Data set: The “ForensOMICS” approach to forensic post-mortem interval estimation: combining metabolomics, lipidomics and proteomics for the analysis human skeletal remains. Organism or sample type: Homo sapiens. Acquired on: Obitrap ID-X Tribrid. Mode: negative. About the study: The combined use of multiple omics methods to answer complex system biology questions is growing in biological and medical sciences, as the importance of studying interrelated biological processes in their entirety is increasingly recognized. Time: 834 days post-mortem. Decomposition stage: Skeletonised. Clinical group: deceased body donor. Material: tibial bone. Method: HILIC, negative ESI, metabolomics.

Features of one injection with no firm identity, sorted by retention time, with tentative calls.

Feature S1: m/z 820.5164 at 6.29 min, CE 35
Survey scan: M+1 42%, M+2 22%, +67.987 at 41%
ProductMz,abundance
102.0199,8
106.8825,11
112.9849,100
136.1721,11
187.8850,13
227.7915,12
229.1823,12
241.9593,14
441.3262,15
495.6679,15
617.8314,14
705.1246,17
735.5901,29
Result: Ion formula probably C43H75NNaO12-. Another ion of the same compound would help confirm this. Some main peaks are unassigned, so the spectrum may be mixed.

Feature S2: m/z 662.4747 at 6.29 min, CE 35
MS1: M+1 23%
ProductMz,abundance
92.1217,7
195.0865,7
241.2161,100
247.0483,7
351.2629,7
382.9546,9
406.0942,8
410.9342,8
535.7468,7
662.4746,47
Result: Assigned ions: 351.2629 C18H40O4P-, 241.2161 C15H29O2-. Tentatively the lipid PE 30:0 (C35H70NO8P, [M-H]-).

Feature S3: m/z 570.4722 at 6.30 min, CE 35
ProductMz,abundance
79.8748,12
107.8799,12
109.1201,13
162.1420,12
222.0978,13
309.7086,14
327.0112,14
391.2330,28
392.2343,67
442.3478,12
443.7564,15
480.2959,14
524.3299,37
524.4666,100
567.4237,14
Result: Ion formula probably C33H64NO6-. A better scan would help confirm this. Some main peaks are unassigned, so the spectrum may be mixed.

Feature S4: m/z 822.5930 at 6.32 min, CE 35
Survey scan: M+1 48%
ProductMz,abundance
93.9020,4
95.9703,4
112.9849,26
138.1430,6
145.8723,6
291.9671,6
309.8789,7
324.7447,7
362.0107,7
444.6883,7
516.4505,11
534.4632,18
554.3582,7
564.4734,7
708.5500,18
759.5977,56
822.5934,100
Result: Ion formula probably C43H84NO13-. Another ion of the same compound would help confirm this.

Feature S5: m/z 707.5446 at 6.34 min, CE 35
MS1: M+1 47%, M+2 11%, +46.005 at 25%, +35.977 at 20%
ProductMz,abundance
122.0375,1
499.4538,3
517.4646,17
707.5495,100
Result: Ion formula probably C42H75O8-.

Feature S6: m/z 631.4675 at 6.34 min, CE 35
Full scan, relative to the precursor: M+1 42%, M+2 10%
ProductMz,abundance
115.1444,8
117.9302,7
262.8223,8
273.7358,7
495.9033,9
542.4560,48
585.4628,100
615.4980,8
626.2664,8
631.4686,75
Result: Candidate ion formulas, none certain: C37H63N2O6- (score 0.51, explains 46%). Under C37H63N2O6-: main product ions: 585.4628 C36H61N2O4-, 542.4560 C35H60NO3-. Mass differences fit CH2O2 to 585.4628.

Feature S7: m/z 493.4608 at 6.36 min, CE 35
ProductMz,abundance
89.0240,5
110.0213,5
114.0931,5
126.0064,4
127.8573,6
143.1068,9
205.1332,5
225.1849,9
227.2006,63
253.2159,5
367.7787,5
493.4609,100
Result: Ion formula probably C32H61O3-. The spectrum may be mixed.
Chance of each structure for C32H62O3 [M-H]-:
- [(Z,12R)-12-hydroxyoctadec-9-enyl] tetradecanoate, CCCCCCCCCCCCCC(=O)OCCCCCCCCC=CCC(O)CCCCCC (0.42)
- 14-hydroxytetradecyl (Z)-octadec-9-enoate, CCCCCCCCC=CCCCCCCCC(=O)OCCCCCCCCCCCCCCO (0.04)
- other (0.54)

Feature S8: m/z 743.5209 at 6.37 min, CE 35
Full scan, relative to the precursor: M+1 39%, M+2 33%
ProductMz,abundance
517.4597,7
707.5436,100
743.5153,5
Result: Ion formula probably C42H76ClO8-.
